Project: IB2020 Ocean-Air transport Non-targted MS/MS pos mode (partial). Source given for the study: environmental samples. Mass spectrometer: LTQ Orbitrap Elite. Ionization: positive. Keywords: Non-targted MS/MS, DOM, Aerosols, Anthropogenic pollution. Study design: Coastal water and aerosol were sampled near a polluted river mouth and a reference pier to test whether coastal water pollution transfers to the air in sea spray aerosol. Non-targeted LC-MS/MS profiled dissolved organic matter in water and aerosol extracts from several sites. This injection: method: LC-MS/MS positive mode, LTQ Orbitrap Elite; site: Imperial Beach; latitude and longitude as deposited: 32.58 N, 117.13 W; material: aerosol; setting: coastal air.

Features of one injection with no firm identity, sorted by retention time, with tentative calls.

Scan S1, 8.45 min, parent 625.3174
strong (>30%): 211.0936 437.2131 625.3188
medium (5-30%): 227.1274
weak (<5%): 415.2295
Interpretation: Best ion formula, uncertain: C30H50NaO12+.
Peak formulas, by exact mass: 625.3188 = C30H50NaO12+ (precursor) | 437.2131 = C21H34NaO8+ | 415.2295 = C19H36NaO8+ | 227.1274 = C12H19O4+ | 211.0936 = C9H16NaO4+

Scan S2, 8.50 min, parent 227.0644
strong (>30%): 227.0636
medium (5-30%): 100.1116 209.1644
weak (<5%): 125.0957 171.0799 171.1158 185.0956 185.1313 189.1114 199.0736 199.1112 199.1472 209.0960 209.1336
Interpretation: No formula scored well. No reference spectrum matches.

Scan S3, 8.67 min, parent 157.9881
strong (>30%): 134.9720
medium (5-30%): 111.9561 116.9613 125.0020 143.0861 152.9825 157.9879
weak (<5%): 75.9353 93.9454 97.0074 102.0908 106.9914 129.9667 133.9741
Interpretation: Likely inorganic or metal-containing ion.

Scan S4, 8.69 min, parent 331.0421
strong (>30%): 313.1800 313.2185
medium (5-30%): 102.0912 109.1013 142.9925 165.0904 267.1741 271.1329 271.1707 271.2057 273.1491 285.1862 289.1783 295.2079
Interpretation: Fragments with one fitting formula: 109.1013 C8H13+, 102.0912 C5H12NO+. No formula scored well. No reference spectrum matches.

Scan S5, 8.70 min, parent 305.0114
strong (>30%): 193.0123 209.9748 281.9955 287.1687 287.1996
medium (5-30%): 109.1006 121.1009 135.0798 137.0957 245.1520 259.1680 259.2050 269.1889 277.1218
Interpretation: No formula scored well. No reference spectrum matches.

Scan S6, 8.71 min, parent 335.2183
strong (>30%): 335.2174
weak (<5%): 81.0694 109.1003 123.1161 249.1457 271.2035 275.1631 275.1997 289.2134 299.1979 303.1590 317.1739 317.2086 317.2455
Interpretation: Best ion formula, uncertain: C18H32NaO4+.
Peak formulas, by exact mass: 335.2174 = C18H32NaO4+ (precursor) | 317.2086 = C18H30NaO3+ | 289.2134 = C17H30NaO2+ | 275.1997 = C18H27O2+ | 249.1457 = C13H22NaO3+ | 123.1161 = C9H15+ | 109.1003 = C8H13+ | 81.0694 = C6H9+

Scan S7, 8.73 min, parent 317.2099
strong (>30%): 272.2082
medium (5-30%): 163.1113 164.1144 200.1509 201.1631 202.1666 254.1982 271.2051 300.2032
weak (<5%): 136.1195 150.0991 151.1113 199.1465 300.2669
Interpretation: The ion is C20H29O3+. This scan alone may not settle the call. Much of the strong signal is not assigned to this ion.

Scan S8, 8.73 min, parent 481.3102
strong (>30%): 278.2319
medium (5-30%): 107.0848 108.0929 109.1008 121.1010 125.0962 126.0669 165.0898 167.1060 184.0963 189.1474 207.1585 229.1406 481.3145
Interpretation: Neutral losses: C8H13NO5 to 278.2319. Fragments with one fitting formula: 167.1060 C10H15O2+, 121.1010 C9H13+, 109.1008 C8H13+, 107.0848 C8H11+. Tentative formulas, best first: C22H45N2O9+ (81% of fragment height). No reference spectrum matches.

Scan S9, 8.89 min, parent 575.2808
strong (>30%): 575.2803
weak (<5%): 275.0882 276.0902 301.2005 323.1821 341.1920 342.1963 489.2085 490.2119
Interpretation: Likely formula C29H44O10 ([M+Na]+, ion C29H44NaO10+).
Peak formulas, by exact mass: 575.2803 = C29H44NaO10+ (precursor) | 489.2085 = C24H34NaO9+ | 341.1920 = C16H30NaO6+ | 323.1821 = C16H28NaO5+ | 301.2005 = C16H29O5+ | 275.0882 = C13H16NaO5+

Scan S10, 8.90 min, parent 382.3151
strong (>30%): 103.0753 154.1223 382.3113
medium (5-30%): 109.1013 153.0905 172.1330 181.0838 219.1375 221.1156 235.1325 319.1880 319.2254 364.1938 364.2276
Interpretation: Fragments with one fitting formula: 172.1330 C9H18NO2+, 154.1223 C9H16NO+, 153.0905 C9H13O2+, 109.1013 C8H13+, 103.0753 C5H11O2+. No formula scored well. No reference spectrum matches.

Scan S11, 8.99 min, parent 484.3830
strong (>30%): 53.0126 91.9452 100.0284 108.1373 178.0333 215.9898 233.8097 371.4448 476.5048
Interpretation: The ion is C24H54NO8+. This scan alone may not settle the call.

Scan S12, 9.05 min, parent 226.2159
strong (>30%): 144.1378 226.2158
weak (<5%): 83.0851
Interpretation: Likely formula C14H27NO ([M+H]+, ion C14H28NO+).
Peak formulas, by exact mass: 226.2158 = C14H28NO+ (precursor) | 144.1378 = C8H18NO+

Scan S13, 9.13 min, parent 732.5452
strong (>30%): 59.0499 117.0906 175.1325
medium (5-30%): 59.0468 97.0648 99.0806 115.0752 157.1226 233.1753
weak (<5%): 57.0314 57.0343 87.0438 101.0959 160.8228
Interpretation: Likely PPG (12), CC(O)COC(C)COC(C)COC(C)COC(C)COC(C)COC(C)COC(C)COC(C)COC(C)COC(C)COC(C)CO (C36H74O13, [M+NH4]+). Class: Organooxygen compounds. This scan alone may not settle the call.
Peak formulas, by exact mass: 175.1325 = C9H19O3+ | 157.1226 = C9H17O2+ | 117.0906 = C6H13O2+ | 115.0752 = C6H11O2+ | 101.0959 = C6H13O+ | 99.0806 = C6H11O+ | 97.0648 = C6H9O+ | 87.0438 = C4H7O2+ | 59.0499 = C3H7O+ | 57.0343 = C3H5O+
Chance of each structure for C36H74O13 [M+NH4]+: PPG (12), CC(O)COC(C)COC(C)COC(C)COC(C)COC(C)COC(C)COC(C)COC(C)COC(C)COC(C)COC(C)CO: 0.78 | something else: 0.22

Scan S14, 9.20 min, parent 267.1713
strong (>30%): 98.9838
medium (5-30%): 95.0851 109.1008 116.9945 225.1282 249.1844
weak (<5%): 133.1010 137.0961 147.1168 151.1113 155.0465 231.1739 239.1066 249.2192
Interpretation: Likely Tributyl phosphate, CCCCOP(=O)(OCCCC)OCCCC (C12H27O4P, [M+H]+). Class: Organic phosphoric acids and derivatives.
Peak formulas, by exact mass: 155.0465 = C4H12O4P+ | 109.1008 = C8H13+ | 98.9838 = H4O4P+ | 95.0851 = C7H11+
Chance of each structure for C12H27O4P [M+H]+: Tributyl phosphate, CCCCOP(=O)(OCCCC)OCCCC: 0.81 | something else: 0.19

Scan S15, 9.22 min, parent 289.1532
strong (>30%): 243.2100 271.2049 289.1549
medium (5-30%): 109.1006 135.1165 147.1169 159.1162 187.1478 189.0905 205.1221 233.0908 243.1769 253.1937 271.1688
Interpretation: Best ion formula, uncertain: C12H27NaO4P+. This scan alone may not settle the call.
